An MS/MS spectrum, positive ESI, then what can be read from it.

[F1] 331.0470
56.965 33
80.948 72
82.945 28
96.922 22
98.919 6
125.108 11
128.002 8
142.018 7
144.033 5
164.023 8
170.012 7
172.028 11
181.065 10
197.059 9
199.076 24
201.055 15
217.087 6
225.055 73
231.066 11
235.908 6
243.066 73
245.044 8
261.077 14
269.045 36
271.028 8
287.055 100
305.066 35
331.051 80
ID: Probably not a sample metabolite as such: calcium adduct ion, CaC15H15O6+. This scan alone may not settle the call. Confidence 0.57. It comes off at 15 s.

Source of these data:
Sample origin: Homo sapiens
MS platform: Q Exactive
Preparation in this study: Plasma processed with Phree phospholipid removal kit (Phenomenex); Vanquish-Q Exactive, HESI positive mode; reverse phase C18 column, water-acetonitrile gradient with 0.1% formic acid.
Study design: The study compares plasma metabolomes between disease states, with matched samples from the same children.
Run details: method: C18 reverse phase, positive mode, Q Exactive; clinical group: Kawasaki disease, acute illness; material: blood plasma; extract: methanol-water 4:1
Data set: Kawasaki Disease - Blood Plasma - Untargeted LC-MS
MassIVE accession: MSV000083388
